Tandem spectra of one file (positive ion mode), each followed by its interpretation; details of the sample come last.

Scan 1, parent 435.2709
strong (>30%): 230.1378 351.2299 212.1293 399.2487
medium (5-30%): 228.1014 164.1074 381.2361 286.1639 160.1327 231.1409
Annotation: Precursor loses 2 H2O to 399.2487. Small ions: 160.1327 C8H18NO2+. Eluted at 4.2 min.

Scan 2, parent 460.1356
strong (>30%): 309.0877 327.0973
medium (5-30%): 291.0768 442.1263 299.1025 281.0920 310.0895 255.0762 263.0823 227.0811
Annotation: C21H22N3O9+; most likely C21H21N3O9 as [M+H]+. No structure assigned. Eluted at 4.3 min.

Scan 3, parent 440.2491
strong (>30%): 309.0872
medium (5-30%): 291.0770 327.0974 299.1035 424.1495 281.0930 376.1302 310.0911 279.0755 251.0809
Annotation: Composition C19H38NO10+; not identified further. A better scan would help confirm this. Some main peaks are unassigned, so the spectrum may be mixed. Eluted at 4.3 min.

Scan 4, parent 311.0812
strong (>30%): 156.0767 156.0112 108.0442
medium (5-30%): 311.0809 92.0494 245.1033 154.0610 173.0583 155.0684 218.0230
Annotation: [M+H]+ of C12H14N4O4S, probably Sulfadimethoxine, COc1cc(NS(=O)(=O)c2ccc(N)cc2)nc(OC)n1. Eluted at 4.4 min.
Possible structures for C12H14N4O4S [M+H]+ (probability): Sulfadimethoxine, COc1cc(NS(=O)(=O)c2ccc(N)cc2)nc(OC)n1 (0.79); sulphamoprine, COc1cc(OC)nc(NS(=O)(=O)c2ccc(N)cc2)n1 (0.09); Sulfadoxine, COc1ncnc(NS(=O)(=O)c2ccc(N)cc2)c1OC (0.05); something else (0.07)
Peak formulas, by exact mass: 92.0494 = C6H6N+ (piece *c1ccc(N)cc1); 108.0442 = C6H6NO+; 154.0610 = C6H8N3O2+ (piece *Nc1cc(OC)nc(OC)n1); 156.0112 = C6H6NO2S+ (piece *S(=O)(=O)c1ccc(N)cc1); 156.0767 = C6H10N3O2+ (piece *Nc1cc(OC)nc(OC)n1); 218.0230 = C6H8N3O4S+ (piece *S(=O)(=O)Nc1cc(OC)nc(OC)n1); 245.1033 = C12H13N4O2+ (loss of H2O2S); 311.0809 = C12H15N4O4S+ precursor

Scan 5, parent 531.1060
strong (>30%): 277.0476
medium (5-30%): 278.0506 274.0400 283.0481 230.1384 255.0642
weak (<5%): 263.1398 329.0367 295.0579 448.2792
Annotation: Best ion formula, uncertain: C30H20NaO8+. Eluted at 4.4 min.
Peak formulas, by exact mass: 255.0642 = C15H11O4+; 277.0476 = C15H10NaO4+

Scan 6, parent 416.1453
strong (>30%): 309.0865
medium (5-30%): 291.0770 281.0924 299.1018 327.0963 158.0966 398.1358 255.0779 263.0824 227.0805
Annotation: C20H22N3O7+; most likely C20H21N3O7 as [M+H]+. No structure assigned. Eluted at 4.5 min.
Peak formulas, by exact mass: 158.0966 = C11H12N+; 227.0805 = C13H11N2O2+; 255.0779 = C17H9N3+•; 281.0924 = C16H13N2O3+; 291.0770 = C17H11N2O3+; 299.1018 = C16H15N2O4+; 309.0865 = C17H13N2O4+; 327.0963 = C17H15N2O5+ (loss of C3H7NO2)

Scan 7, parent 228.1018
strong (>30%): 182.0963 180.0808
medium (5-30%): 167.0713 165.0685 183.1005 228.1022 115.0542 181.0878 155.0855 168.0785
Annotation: Best ion formula, uncertain: C14H14NO2+. This ion alone may not settle the call. Eluted at 4.5 min.
Peak formulas, by exact mass: 115.0542 = C9H7+; 155.0855 = C12H11+ (loss of C2H3NO2); 180.0808 = C13H10N+ (loss of CH4O2); 182.0963 = C13H12N+ (loss of CH2O2); 228.1022 = C14H14NO2+ precursor

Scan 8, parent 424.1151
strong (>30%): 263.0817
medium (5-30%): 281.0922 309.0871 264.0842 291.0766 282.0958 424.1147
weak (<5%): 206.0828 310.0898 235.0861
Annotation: C21H18N3O7+; most likely C21H17N3O7 as [M+H]+. No structure assigned. Eluted at 4.7 min.
Possible structures for C21H17N3O7 [M+H]+ (probability): O=C(O)CC(NC(=O)c1cc2c([nH]c3ccccc32)c(-c2ccc(CO)o2)n1)C(=O)O (in silico) (0.17); something else (0.83)
Peak formulas, by exact mass: 263.0817 = C16H11N2O2+; 281.0922 = C16H13N2O3+; 291.0766 = C17H11N2O3+; 309.0871 = C17H13N2O4+; 424.1147 = C21H18N3O7+ precursor

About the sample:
Source given for the study: food metagenome
Instrument: maXis
Food category: food_source_plant
Material: Miso_fermented_soybean_paste
Setting: solid material, frozen
Extract: ethanol-water (19:1)
Method: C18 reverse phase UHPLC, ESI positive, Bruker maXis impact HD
Data set: GFOP - Food - Beverage - Data set 1
Repository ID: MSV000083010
